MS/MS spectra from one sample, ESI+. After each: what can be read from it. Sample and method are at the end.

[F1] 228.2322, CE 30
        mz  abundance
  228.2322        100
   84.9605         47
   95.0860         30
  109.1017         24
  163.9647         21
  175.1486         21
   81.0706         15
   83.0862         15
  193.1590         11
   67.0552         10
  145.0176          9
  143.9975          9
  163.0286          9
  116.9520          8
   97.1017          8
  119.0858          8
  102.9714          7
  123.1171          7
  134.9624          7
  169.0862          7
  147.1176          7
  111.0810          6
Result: Composition C14H30NO+; not identified further. The spectrum may be mixed. Observed at 2478 s.

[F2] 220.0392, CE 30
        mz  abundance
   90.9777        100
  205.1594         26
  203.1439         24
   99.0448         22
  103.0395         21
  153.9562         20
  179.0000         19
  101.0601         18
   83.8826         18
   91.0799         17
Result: No confident match or formula. Observed at 2352 s.

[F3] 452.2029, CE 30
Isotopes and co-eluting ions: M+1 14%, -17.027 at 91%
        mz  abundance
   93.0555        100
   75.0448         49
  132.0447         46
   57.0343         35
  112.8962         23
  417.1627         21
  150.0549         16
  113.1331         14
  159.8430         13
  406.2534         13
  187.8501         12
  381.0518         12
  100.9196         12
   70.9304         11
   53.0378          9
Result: C21H30N3O8+; most likely C21H26N2O8 as [M+NH4]+. No structure assigned. Class: Benzene and substituted derivatives. A better scan would help confirm this. Observed at 2421 s.
Peaks: m/z 53.0378 C4H5+; m/z 57.0343 C3H5O+; m/z 75.0448 C3H7O2+; m/z 93.0555 C3H9O3+; m/z 113.1331 C8H17+; m/z 132.0447 C8H6NO+; m/z 150.0549 C8H8NO2+
Ranked candidates for C21H26N2O8 [M+NH4]+: O=C(Nc1ccc(Cc2ccc(NC(=O)OCC(O)CO)cc2)cc1)OCC(O)CO (in silico) (17%); O=C(Nc1ccc(Cc2ccc(NC(=O)OC(CO)CO)cc2)cc1)OC(CO)CO (5%); something else (78%)

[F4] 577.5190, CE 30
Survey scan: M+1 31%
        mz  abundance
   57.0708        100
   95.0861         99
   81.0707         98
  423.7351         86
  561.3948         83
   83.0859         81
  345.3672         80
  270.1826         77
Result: C37H69O4+; most likely C37H70O5 as [M+H-H2O]+. No structure assigned. Class: Glycerolipids. Observed at 2324 s.
Peaks: m/z 57.0708 C4H9+; m/z 81.0707 C6H9+; m/z 83.0859 C6H11+; m/z 95.0861 C7H11+

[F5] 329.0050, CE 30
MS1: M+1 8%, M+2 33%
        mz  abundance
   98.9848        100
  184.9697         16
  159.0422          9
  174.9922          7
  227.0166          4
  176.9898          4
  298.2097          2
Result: Candidate ion formulas, none certain: C7H11ClN4O7P+ 0.10. Observed at 2712 s.

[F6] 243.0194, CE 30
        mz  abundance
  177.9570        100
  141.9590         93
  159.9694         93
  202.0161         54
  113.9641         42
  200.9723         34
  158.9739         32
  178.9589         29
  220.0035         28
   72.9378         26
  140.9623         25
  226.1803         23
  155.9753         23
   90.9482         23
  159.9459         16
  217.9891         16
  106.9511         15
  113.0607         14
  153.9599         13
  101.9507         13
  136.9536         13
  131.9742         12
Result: Reads as inorganic or metal-containing ion. The spectrum may be mixed. Observed at 2611 s.

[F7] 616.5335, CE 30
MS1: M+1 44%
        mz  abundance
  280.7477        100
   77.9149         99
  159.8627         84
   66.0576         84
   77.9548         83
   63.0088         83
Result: Reads as inorganic or metal-containing ion. Observed at 2397 s.

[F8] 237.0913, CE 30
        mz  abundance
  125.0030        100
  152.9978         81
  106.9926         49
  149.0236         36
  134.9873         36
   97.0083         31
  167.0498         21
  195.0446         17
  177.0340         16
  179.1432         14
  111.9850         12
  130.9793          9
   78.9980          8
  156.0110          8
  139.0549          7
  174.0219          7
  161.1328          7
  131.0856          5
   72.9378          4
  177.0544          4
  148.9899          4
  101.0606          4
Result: Unassigned. The spectrum may be mixed. Observed at 2402 s.

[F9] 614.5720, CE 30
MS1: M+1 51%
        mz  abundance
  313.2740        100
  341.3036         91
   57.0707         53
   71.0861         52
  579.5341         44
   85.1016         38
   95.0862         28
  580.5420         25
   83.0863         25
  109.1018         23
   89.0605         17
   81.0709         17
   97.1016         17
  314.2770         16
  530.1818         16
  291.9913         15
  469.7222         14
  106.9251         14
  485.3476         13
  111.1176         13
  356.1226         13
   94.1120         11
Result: Best ion formula, uncertain: C37H76NO5+. Observed at 2416 s.
Peaks: m/z 57.0707 C4H9+; m/z 71.0861 C5H11+; m/z 81.0709 C6H9+; m/z 83.0863 C6H11+; m/z 85.1016 C6H13+; m/z 95.0862 C7H11+; m/z 97.1016 C7H13+; m/z 109.1018 C8H13+; m/z 111.1176 C8H15+; m/z 313.2740 C19H37O3+

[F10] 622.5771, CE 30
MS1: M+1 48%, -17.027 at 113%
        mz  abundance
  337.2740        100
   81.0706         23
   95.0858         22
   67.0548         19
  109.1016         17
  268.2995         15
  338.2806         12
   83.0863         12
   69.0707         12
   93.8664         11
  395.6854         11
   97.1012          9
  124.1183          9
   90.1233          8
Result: Best ion formula, uncertain: C39H76NO4+. Another ion of the same compound would help confirm this. Observed at 2429 s.
Peaks: m/z 67.0548 C5H7+; m/z 69.0707 C5H9+; m/z 81.0706 C6H9+; m/z 83.0863 C6H11+; m/z 95.0858 C7H11+; m/z 97.1012 C7H13+; m/z 109.1016 C8H13+; m/z 337.2740 C21H37O3+

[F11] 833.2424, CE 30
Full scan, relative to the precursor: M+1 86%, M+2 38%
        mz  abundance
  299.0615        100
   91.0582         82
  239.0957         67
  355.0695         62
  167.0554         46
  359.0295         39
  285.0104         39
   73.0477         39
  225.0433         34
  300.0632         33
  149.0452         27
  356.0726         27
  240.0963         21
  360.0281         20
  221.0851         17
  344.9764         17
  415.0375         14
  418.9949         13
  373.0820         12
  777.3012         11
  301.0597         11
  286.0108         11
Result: Reads as siloxane background ion. Observed at 2341 s.

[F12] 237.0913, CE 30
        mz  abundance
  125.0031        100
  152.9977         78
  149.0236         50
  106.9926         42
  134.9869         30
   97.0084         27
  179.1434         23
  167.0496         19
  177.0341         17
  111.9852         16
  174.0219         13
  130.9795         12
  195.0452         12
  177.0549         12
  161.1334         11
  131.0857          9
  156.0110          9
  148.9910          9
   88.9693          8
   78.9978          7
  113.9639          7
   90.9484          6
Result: No confident match or formula. The spectrum may be mixed. Observed at 2716 s.

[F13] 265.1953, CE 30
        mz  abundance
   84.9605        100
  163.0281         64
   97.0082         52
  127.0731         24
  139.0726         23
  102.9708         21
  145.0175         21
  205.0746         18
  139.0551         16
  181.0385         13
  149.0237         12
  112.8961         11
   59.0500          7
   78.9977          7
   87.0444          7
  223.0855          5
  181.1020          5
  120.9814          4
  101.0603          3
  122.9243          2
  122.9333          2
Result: Unknown. The spectrum may be mixed. Observed at 2596 s.

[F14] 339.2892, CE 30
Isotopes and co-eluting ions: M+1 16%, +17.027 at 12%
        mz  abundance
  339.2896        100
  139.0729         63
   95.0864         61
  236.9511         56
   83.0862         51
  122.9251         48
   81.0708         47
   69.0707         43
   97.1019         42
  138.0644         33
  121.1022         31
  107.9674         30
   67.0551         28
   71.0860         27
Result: Composition C21H39O3+; not identified further. Possibly formed in the source. Observed at 2330 s.
Peaks: m/z 67.0551 C5H7+; m/z 69.0707 C5H9+; m/z 71.0860 C5H11+; m/z 81.0708 C6H9+; m/z 83.0862 C6H11+; m/z 95.0864 C7H11+; m/z 97.1019 C7H13+; m/z 121.1022 C9H13+; m/z 339.2896 C21H39O3+ (precursor)

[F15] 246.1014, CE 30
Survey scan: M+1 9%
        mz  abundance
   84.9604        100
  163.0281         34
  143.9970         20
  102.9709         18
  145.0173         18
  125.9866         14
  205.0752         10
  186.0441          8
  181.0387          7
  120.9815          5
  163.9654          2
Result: Likely calcium adduct ion: CaC9H20NO4+. Observed at 2407 s.

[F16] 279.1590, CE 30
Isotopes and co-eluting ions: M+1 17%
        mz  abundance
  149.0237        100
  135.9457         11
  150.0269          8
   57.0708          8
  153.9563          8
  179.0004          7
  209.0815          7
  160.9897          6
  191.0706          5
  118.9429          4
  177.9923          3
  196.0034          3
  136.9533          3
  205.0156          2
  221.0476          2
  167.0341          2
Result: C16H23O4+; most likely C16H22O4 as [M+H]+. No structure assigned. Class: Benzene and substituted derivatives. A better scan would help confirm this. Observed at 2376 s.
Peaks: m/z 57.0708 C4H9+; m/z 149.0237 C8H5O3+; m/z 191.0706 C11H11O3+ loss of C5H12O; m/z 209.0815 C11H13O4+ loss of C5H10
Ranked candidates for C16H22O4 [M+H]+: Dibutyl phthalate, CCCCOC(=O)c1ccccc1C(=O)OCCCC (30%); Diisobutyl phthalate, CC(C)COC(=O)c1ccccc1C(=O)OCC(C)C (8%); something else (62%)

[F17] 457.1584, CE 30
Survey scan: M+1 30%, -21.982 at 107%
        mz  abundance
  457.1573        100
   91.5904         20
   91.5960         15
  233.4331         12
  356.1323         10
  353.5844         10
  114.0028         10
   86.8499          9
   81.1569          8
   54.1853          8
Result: Best ion formula, uncertain: C21H26N2NaO8+. Another ion of the same compound would help confirm this. Observed at 2626 s.

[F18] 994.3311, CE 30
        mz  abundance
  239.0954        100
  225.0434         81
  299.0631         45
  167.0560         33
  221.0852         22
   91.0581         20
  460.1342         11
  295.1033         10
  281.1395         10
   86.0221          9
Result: Reads as siloxane background ion. Observed at 2575 s.

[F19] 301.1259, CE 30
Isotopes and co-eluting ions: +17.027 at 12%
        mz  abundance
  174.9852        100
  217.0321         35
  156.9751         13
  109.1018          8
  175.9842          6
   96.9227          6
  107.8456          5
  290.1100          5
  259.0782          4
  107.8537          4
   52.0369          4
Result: Candidate ion formulas, none certain: C12H22NaO7+ 0.39; C18H21O2S+ 0.25. Observed at 2364 s.

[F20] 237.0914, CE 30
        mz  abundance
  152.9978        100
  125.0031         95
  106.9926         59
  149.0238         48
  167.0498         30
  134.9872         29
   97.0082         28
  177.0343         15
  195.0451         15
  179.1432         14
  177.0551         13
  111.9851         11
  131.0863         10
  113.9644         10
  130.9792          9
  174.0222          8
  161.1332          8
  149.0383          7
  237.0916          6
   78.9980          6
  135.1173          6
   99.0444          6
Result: Unassigned. The spectrum may be mixed. Observed at 2665 s.

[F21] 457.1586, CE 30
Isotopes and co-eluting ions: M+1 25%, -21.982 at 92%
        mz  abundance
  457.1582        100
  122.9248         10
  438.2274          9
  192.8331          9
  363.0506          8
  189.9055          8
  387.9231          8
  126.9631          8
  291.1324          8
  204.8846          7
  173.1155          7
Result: Best ion formula, uncertain: C21H26N2NaO8+. Another ion of the same compound would help confirm this. Observed at 2522 s.

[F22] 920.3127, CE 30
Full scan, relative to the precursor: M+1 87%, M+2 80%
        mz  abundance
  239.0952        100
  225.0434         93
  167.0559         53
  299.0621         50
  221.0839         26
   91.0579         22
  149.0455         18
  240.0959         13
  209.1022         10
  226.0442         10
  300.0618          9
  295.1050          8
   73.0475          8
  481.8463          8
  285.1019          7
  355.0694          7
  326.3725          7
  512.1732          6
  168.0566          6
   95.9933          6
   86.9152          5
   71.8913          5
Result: Reads as siloxane background ion. Observed at 2520 s.

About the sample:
Source given for the study: Reticulitermes speratus
Acquired on: Q Exactive
Sample: tissue: Primary king midgut content; organism: Reticulitermes speratus; isolate: PKMC_MT548; sex: male
Accession: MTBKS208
